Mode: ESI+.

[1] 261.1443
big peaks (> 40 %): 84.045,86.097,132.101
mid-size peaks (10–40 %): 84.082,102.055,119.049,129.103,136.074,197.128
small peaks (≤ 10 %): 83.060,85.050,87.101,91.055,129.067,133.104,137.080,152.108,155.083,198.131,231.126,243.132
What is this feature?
[M+H]+ of C11H20N2O5; probably gamma-Glutamylleucine, CC(C)CC(NC(=O)CCC(N)C(=O)O)C(=O)O or a near isomer. Likely class: Carboxylic acids and derivatives. This scan alone may not settle the call. Estimated probability 0.85. tR 0.7 min.
Ranked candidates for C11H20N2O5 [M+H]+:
  gamma-Glutamylleucine, CC(C)CC(NC(=O)CCC(N)C(=O)O)C(=O)O: 43%
  gamma-Glu-Ile, CCC(C)C(NC(=O)CCC(N)C(=O)O)C(=O)O: 4%
  CC(C)CC(NC(CCC(N)=O)C(=O)O)C(=O)O: 3%
  Glu-Leu, CC(C)CC(NC(=O)C(N)CCC(=O)O)C(=O)O: 3%
  something else: 47%
Peaks:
  m/z 197.128 C10H17N2O2+ (CH2O2 + H2O lost)
  m/z 152.108 C9H14NO+ (C2H7NO4 lost)
  m/z 132.101 C6H14NO2+ (C5H7NO3 lost)
  m/z 129.103 C6H13N2O+ (C5H8O4 lost)
  m/z 119.049 C8H7O+ (C3H14N2O4 lost)
  m/z 102.055 C4H8NO2+ (C7H13NO3 lost)
  m/z 91.055 C7H7+ (C4H14N2O5 lost)
  m/z 86.097 C5H12N+ (C6H9NO5 lost)
  m/z 84.082 C5H10N+ (C6H11NO5 lost)
  m/z 84.045 C4H6NO+ (C7H15NO4 lost)

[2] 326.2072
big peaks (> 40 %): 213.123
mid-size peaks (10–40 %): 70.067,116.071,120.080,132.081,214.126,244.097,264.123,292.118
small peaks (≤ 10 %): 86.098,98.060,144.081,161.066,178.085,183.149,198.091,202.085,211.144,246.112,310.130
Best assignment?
Tentatively Ile-Pro-Pro, CCC(C)C(N)C(=O)N1CCCC1C(=O)N1CCCC1C(=O)O or a related isomer (C16H27N3O4, [M+H]+). Likely class: Polypeptides. Estimated probability 0.51. tR 0.8 min.
Ranked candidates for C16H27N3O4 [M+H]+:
  Ile-Pro-Pro, CCC(C)C(N)C(=O)N1CCCC1C(=O)N1CCCC1C(=O)O: 25%
  Leu-Pro-Pro, CC(C)CC(N)C(=O)N1CCCC1C(=O)N1CCCC1C(=O)O: 19%
  something else: 56%
Peaks:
  m/z 213.123 C10H17N2O3+ (C6H11NO lost)
  m/z 198.091 C13H12NO+ (C3H16N2O3 lost)
  m/z 183.149 C10H19N2O+ (C6H9NO3 lost)
  m/z 144.081 C10H10N+ (C6H18N2O4 lost)
  m/z 132.081 C9H10N+ (C7H18N2O4 lost)
  m/z 120.080 C8H10N+
  m/z 116.071 C5H10NO2+
  m/z 98.060 C5H8NO+

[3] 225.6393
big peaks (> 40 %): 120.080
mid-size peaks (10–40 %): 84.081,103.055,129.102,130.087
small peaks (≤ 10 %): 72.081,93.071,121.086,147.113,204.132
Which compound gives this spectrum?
Formula: undetermined. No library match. tR 0.8 min.

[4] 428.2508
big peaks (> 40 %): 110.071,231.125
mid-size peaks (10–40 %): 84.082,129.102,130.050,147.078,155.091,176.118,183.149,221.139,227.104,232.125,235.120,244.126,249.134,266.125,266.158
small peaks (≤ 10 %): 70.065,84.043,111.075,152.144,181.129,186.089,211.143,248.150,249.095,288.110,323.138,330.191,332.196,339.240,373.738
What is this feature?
Likely formula C19H33N5O6 ([M+H]+, ion C19H34N5O6+). This scan alone may not settle the call. Estimated probability 0.81. tR 0.9 min.
Ranked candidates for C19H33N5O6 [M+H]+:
  CCC(C)C(NC(=O)C(C)N)C(=O)N1CCCC1C(=O)NC(CCC(N)=O)C(=O)O (in silico): 11%
  CC(C)CC(NC(=O)C(C)N)C(=O)N1CCCC1C(=O)NC(CCC(N)=O)C(=O)O (in silico): 7%
  something else: 82%
Peaks:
  m/z 339.240 C17H31N4O3+ (C2H3NO3 lost)
  m/z 332.196 C18H26N3O3+ (CH8N2O3 lost)
  m/z 330.191 C16H28NO6+ (C3H6N4 lost)
  m/z 266.125 C11H16N5O3+ (C8H18O3 lost)
  m/z 235.120 C13H17NO3+•
  m/z 231.125 C12H15N4O+ (C7H19NO5 lost)
  m/z 183.149 C10H19N2O+
  m/z 181.129 C5H17N4O3+
  m/z 176.118 C10H14N3+
  m/z 152.144 C10H18N+
  m/z 130.050 C5H8NO3+
  m/z 129.102 C6H13N2O+
  m/z 110.071 C5H8N3+
  m/z 84.082 C5H10N+
  m/z 84.043 C4H6NO+
  m/z 70.065 C4H8N+

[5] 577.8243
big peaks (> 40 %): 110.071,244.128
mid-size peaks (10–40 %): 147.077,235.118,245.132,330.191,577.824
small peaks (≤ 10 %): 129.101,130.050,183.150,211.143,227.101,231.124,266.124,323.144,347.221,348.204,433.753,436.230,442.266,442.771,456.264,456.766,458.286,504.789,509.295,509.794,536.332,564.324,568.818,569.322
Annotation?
By mass alone: 147.077 C5H11N2O3+, 110.071 C5H8N3+. Formula: undetermined. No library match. tR 0.9 min.

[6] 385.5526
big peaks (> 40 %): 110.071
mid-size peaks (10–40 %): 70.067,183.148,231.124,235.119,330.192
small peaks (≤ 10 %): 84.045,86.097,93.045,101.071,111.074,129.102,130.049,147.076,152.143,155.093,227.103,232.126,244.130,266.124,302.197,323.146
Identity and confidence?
By mass alone: 155.093 C6H11N4O+, 147.076 C5H11N2O3+, 130.049 C5H8NO3+, 129.102 C6H13N2O+, 110.071 C5H8N3+. Formula: undetermined. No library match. tR 0.9 min.

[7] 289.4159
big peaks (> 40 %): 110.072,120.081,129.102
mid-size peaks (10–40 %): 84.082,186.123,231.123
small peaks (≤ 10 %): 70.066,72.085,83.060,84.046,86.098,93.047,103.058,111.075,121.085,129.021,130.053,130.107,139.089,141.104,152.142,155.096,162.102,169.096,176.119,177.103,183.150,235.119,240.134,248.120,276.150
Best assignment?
By mass alone: 83.060 C4H7N2+. Formula: undetermined. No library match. tR 1.0 min.

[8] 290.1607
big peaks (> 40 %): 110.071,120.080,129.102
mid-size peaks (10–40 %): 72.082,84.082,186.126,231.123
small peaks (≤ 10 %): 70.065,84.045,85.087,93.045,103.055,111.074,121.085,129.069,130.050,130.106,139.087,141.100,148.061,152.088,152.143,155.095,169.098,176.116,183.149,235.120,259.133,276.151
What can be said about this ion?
By mass alone: 139.087 C7H11N2O+, 130.050 C5H8NO3+, 129.102 C6H13N2O+, 120.080 C8H10N+, 110.071 C5H8N3+. Candidate ion formulas, none certain: C14H20N5O2+, score 0.09. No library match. tR 1.0 min.

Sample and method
Source given for the study: food metagenome
Mass spectrometer: maXis
Preparation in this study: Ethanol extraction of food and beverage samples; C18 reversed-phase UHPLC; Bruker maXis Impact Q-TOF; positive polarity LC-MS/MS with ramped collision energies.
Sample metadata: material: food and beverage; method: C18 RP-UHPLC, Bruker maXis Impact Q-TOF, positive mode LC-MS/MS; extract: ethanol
Title: Global Foodomics dataset 3500
Accession: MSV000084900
